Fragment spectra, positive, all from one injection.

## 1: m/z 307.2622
strong (>30%): 307.2614 [precursor] 95.0846 [C7H11+]
medium (5-30%): 289.2469 251.2004 [C16H27O2+] 207.1697 203.1763 [C15H23+] 184.1427 181.1207 [C11H17O2+] 177.1588 165.1316 151.1466 [C11H19+] 139.1134 137.1316 [C10H17+] 137.0960 [C9H13O+] 131.0844 [C10H11+] 123.1155 [C9H15+] 121.0979 109.0995 [C8H13+] 89.9431 83.0854 [C6H11+] 81.0689 [C6H9+] 79.0532 [C6H7+]
A weak lead: FA 20:3, C20H34O2, [M+H]+. (p = 0.52). Elutes at 6.1 min.

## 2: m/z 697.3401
strong (>30%): 697.3409 [precursor]
medium (5-30%): 695.3644 637.3218 [C33H49O12+] 577.3030 517.2778 [C22H45O13+]
weak (<5%): 695.4520 694.3653 638.3264 635.3459 578.3030 575.3150 515.2967 458.2598 457.2576 [C20H41O11+] 397.2313 [C23H34NaO4+] 255.2072 229.1378 [C10H22NaO4+] 185.1293 171.1366 [C10H19O2+] 157.0998 [C12H13+] 131.0827 121.1028
Ion formula probably C33H54NaO14+. A better scan would help confirm this. (p = 0.81). Elutes at 6.1 min.

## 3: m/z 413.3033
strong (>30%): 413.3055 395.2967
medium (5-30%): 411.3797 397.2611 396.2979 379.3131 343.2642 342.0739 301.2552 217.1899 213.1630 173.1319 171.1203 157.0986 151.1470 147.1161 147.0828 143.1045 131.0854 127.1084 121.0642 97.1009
Ion formula C27H41O3+; adduct and structure open. Elutes at 6.0 min.

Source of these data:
Organism or sample type: Homo sapiens
MS platform: maXis
Study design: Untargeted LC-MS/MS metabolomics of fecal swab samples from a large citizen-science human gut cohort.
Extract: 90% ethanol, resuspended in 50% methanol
Material: feces
Data set: AmericanGut3K dataset
